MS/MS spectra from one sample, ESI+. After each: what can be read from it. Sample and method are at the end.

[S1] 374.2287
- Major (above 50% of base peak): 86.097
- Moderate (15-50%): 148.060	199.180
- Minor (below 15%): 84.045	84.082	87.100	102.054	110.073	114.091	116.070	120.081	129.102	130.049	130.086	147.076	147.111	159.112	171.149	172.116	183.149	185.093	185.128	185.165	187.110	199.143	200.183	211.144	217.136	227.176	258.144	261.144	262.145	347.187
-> Tentatively Ile-Ile-Glu, CCC(C)C(N)C(=O)NC(C(=O)NC(CCC(=O)O)C(=O)O)C(C)CC or a related isomer (C17H31N3O6, [M+H]+). Confidence 0.51. Elutes at 3.5 min.
Assigned peaks: 86.097 C5H12N+; 130.049 C5H8NO3+; 148.060 C5H10NO4+; 159.112 C7H15N2O2+; 171.149 C9H19N2O+; 199.180 C11H23N2O+; 261.144 C11H21N2O5+
Ranked candidates for C17H31N3O6 [M+H]+: Ile-Ile-Glu, CCC(C)C(N)C(=O)NC(C(=O)NC(CCC(=O)O)C(=O)O)C(C)CC (0.16); Leu-Leu-Glu, CC(C)CC(N)C(=O)NC(CC(C)C)C(=O)NC(CCC(=O)O)C(=O)O (0.10); Ile-Leu-Glu, CCC(C)C(N)C(=O)NC(CC(C)C)C(=O)NC(CCC(=O)O)C(=O)O (0.07); Leu-Ile-Glu, CCC(C)C(NC(=O)C(N)CC(C)C)C(=O)NC(CCC(=O)O)C(=O)O (0.05); not listed (0.62)

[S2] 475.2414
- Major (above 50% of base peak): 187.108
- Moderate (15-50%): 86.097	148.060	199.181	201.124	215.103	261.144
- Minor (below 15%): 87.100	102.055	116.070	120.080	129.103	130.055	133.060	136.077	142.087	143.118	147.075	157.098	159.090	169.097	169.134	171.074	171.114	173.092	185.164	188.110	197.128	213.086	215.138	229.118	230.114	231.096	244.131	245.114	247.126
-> Low-mass fragments fit 173.092 C7H13N2O3+, 169.134 C9H17N2O+, 169.097 C8H13N2O2+, 143.118 C7H15N2O+, 142.087 C7H12NO2+, 129.103 C6H13N2O+, 116.070 C5H10NO2+, 102.055 C4H8NO2+, 86.097 C5H12N+. No confident formula. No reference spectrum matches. Elutes at 3.6 min.

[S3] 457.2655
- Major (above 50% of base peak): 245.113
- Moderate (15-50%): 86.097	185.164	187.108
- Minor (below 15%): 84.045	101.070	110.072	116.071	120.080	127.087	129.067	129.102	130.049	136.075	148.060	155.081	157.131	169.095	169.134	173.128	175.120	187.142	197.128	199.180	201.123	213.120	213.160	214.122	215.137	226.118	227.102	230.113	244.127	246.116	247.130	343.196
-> C21H37N4O7+; most likely C21H36N4O7 as [M+H]+. No structure assigned. Confidence 0.72. Elutes at 3.6 min.
Assigned peaks: 86.097 C5H12N+; 101.070 C4H9N2O+; 116.071 C5H10NO2+; 120.080 C8H10N+; 127.087 C6H11N2O+; 129.102 C6H13N2O+; 130.049 C5H8NO3+; 136.075 C8H10NO+; 148.060 C5H10NO4+; 155.081 C7H11N2O2+; 169.134 C9H17N2O+; 173.128 C8H17N2O2+; 175.120 C6H15N4O2+; 185.164 C10H21N2O+; 187.108 C8H15N2O3+; 197.128 C10H17N2O2+; 199.180 C11H23N2O+; 201.123 C9H17N2O3+; 213.160 C11H21N2O2+; 214.122 C14H16NO+; 226.118 C10H16N3O3+; 227.102 C10H15N2O4+; 230.113 C9H16N3O4+; 245.113 C10H17N2O5+; 343.196 C15H27N4O5+

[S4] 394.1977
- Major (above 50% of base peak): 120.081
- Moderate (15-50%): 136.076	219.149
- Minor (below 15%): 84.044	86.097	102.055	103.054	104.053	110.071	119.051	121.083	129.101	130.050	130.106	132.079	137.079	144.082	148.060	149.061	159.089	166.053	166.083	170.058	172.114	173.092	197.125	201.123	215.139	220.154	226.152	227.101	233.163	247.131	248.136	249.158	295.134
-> Tentatively Val-Phe-Glu, CC(C)C(N)C(=O)NC(Cc1ccccc1)C(=O)NC(CCC(=O)O)C(=O)O or a related isomer (C19H27N3O6, [M+H]+). Likely class: Polypeptides. Confidence 0.66. Elutes at 3.6 min.
Assigned peaks: 86.097 C5H12N+; 120.081 C8H10N+; 129.101 C6H13N2O+; 136.076 C8H10NO+; 148.060 C5H10NO4+; 219.149 C13H19N2O+
Ranked candidates for C19H27N3O6 [M+H]+: Val-Phe-Glu, CC(C)C(N)C(=O)NC(Cc1ccccc1)C(=O)NC(CCC(=O)O)C(=O)O (0.66); Phe-Val-Glu, CC(C)C(NC(=O)C(N)Cc1ccccc1)C(=O)NC(CCC(=O)O)C(=O)O (0.04); not listed (0.30)

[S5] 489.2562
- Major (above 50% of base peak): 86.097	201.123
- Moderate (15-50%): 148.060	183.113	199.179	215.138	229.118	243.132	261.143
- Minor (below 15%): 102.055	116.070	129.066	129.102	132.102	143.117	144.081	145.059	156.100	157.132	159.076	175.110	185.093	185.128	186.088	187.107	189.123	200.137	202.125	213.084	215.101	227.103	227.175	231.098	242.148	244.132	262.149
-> Low-mass fragments fit 159.076 C6H11N2O3+, 144.081 C10H10N+, 132.102 C6H14NO2+, 129.102 C6H13N2O+, 129.066 C5H9N2O2+, 116.070 C5H10NO2+, 102.055 C4H8NO2+. No confident formula. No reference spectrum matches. Elutes at 3.6 min.

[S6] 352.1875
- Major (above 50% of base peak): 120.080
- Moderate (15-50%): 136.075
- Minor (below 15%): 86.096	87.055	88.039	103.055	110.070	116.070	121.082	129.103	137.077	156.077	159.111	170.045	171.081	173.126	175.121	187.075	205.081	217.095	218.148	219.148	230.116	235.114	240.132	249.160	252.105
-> Tentatively Phe-Ser-Val, CC(C)C(NC(=O)C(CO)NC(=O)C(N)Cc1ccccc1)C(=O)O or a related isomer (C17H25N3O5, [M+H]+). Confidence 0.50. Elutes at 3.4 min.
Assigned peaks: 86.096 C5H12N+; 116.070 C5H10NO2+; 120.080 C8H10N+; 129.103 C6H13N2O+; 136.075 C8H10NO+; 156.077 C6H10N3O2+; 170.045 C7H8NO4+; 219.148 C13H19N2O+

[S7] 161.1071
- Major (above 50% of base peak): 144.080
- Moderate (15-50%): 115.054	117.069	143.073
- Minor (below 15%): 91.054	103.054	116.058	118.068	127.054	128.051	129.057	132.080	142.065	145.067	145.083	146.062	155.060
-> [M+H]+ of C10H12N2, probably Tryptamine, NCCc1c[nH]c2ccccc12. Likely class: Indoles and derivatives. Confidence 0.83. Elutes at 3.5 min.
Assigned peaks: 91.054 C7H7+ loss of C3H6N2; 103.054 C8H7+ loss of C2H6N2; 115.054 C9H7+ loss of CH6N2; 143.073 C10H9N+•; 144.080 C10H10N+ loss of NH3
Ranked candidates for C10H12N2 [M+H]+: Tryptamine, NCCc1c[nH]c2ccccc12 (0.83); not listed (0.17)

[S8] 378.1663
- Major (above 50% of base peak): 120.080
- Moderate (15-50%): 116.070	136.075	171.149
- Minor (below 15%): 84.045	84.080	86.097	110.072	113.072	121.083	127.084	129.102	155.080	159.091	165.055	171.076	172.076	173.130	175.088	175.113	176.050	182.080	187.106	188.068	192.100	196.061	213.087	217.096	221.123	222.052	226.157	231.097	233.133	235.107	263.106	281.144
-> C18H24N3O6+; most likely C18H23N3O6 as [M+H]+. No structure assigned. Confidence 0.73. Elutes at 3.6 min.
Assigned peaks: 86.097 C5H12N+; 116.070 C5H10NO2+; 120.080 C8H10N+; 129.102 C6H13N2O+; 136.075 C8H10NO+; 159.091 C10H11N2+; 165.055 C9H9O3+; 171.076 C7H11N2O3+; 171.149 C9H19N2O+; 172.076 C11H10NO+; 213.087 C9H13N2O4+; 217.096 C12H13N2O2+; 231.097 C9H15N2O5+; 235.107 C12H15N2O3+
Ranked candidates for C18H23N3O6 [M+H]+: Phe-Asp-Pro, NC(Cc1ccccc1)C(=O)NC(CC(=O)O)C(=O)N1CCCC1C(=O)O (0.20); Asp-Phe-Pro, NC(CC(=O)O)C(=O)NC(Cc1ccccc1)C(=O)N1CCCC1C(=O)O (0.12); not listed (0.68)

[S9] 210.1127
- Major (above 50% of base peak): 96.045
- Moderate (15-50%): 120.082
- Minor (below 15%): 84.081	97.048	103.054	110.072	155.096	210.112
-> Best ion formula, uncertain: C11H16NO3+. Confidence 0.65. Elutes at 3.6 min.
Assigned peaks: 84.081 C5H10N+; 96.045 C5H6NO+; 103.054 C8H7+; 210.112 precursor

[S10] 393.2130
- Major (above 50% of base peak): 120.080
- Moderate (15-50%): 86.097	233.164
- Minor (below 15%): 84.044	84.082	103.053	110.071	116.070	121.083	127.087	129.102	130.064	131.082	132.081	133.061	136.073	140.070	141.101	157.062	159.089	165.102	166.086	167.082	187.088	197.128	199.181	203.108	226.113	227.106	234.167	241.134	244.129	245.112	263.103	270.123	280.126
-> Tentatively Leu-Phe-Asn, CC(C)CC(N)C(=O)NC(Cc1ccccc1)C(=O)NC(CC(N)=O)C(=O)O or a related isomer (C19H28N4O5, [M+H]+). Likely class: Polypeptides. Confidence 0.51. Elutes at 3.6 min.
Assigned peaks: 86.097 C5H12N+; 120.080 C8H10N+; 129.102 C6H13N2O+; 133.061 C4H9N2O3+; 140.070 C7H10NO2+; 165.102 C9H13N2O+; 166.086 C9H12NO2+; 233.164 C14H21N2O+; 263.103 C13H15N2O4+
Ranked candidates for C19H28N4O5 [M+H]+: Leu-Phe-Asn, CC(C)CC(N)C(=O)NC(Cc1ccccc1)C(=O)NC(CC(N)=O)C(=O)O (0.07); Ile-Phe-Asn, CCC(C)C(N)C(=O)NC(Cc1ccccc1)C(=O)NC(CC(N)=O)C(=O)O (0.04); not listed (0.89)

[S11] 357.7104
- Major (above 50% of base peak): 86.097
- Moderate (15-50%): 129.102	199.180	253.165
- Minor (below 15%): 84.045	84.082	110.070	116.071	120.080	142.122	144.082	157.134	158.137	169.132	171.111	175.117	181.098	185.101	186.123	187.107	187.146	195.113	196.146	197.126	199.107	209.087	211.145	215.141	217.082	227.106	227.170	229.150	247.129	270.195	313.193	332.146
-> Low-mass fragments fit 129.102 C6H13N2O+, 116.071 C5H10NO2+, 86.097 C5H12N+. No confident formula. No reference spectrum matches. Elutes at 3.5 min.

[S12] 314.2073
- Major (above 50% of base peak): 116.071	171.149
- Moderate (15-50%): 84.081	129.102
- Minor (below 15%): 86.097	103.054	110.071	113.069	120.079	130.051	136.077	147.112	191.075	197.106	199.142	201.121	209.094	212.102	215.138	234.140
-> Tentatively Val-Val-Pro, CC(C)C(N)C(=O)NC(C(=O)N1CCCC1C(=O)O)C(C)C or a related isomer (C15H27N3O4, [M+H]+). Likely class: Carboxylic acids and derivatives. Confidence 0.64. Elutes at 3.4 min.
Assigned peaks: 84.081 C5H10N+; 86.097 C5H12N+; 103.054 C8H7+; 110.071 C5H8N3+; 116.071 C5H10NO2+; 129.102 C6H13N2O+; 130.051 C5H8NO3+; 171.149 C9H19N2O+; 212.102 C9H14N3O3+
Ranked candidates for C15H27N3O4 [M+H]+: Val-Val-Pro, CC(C)C(N)C(=O)NC(C(=O)N1CCCC1C(=O)O)C(C)C (0.64); not listed (0.36)

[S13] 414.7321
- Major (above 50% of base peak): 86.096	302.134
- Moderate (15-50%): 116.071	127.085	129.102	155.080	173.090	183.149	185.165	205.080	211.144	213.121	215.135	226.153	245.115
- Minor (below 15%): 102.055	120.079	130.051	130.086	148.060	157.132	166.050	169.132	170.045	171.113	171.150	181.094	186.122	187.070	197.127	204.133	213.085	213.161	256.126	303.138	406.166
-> Low-mass fragments fit 171.150 C9H19N2O+, 171.113 C8H15N2O2+, 130.086 C6H12NO2+, 116.071 C5H10NO2+, 102.055 C4H8NO2+, 86.096 C5H12N+. No confident formula. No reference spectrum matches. Elutes at 3.4 min.

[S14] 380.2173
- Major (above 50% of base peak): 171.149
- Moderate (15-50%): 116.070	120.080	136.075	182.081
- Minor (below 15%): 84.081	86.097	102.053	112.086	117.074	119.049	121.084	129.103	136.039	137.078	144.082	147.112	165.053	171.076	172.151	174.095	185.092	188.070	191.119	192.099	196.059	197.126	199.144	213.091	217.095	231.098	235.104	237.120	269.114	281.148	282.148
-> C19H30N3O5+; most likely C19H29N3O5 as [M+H]+. No structure assigned. Confidence 0.79. Elutes at 3.6 min.
Assigned peaks: 86.097 C5H12N+; 116.070 C5H10NO2+; 120.080 C8H10N+; 129.103 C6H13N2O+; 136.075 C8H10NO+; 165.053 C7H7N3O2+•; 171.149 C9H19N2O+; 182.081 C9H12NO3+; 196.059 C9H10NO4+; 199.144 C10H19N2O2+; 231.098 C9H15N2O5+; 269.114 C12H17N2O5+
Ranked candidates for C19H29N3O5 [M+H]+: Val-Val-Tyr, CC(C)C(N)C(=O)NC(C(=O)NC(Cc1ccc(O)cc1)C(=O)O)C(C)C (0.22); CCC(C)C(N)C(=O)NC(C)(C)C(=O)NC(Cc1ccc(O)cc1)C(=O)O (in silico) (0.05); not listed (0.73)

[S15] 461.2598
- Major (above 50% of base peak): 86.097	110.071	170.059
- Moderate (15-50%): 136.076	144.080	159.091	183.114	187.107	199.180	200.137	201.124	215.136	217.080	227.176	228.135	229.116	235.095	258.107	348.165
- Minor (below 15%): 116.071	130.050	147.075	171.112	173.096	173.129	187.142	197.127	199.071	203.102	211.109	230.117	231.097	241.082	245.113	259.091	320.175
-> Low-mass fragments fit 173.129 C8H17N2O2+, 159.091 C10H11N2+, 144.080 C10H10N+, 136.076 C8H10NO+, 116.071 C5H10NO2+, 110.071 C5H8N3+, 86.097 C5H12N+. No confident formula. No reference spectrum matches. Elutes at 3.5 min.

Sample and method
Organisms in the study include: Ulva, Gracilaria, Asparagopsis, Halymenia
Mass spectrometer: maXis
Study design: Untargeted LC-MS/MS profiling of extracts from different seaweed species collected in Hawaii. The design compares species; there are no interventions.
Preparation in this study: 50% methanol/water extracts of dried seaweed; LC-MS/MS on a Bruker maXis qTOF.
Run details: extract: 50% methanol/water; material: seaweed thallus
Study: Macroalgae samples from Kona, HI
Keywords: seaweed, macroalgae
Accession: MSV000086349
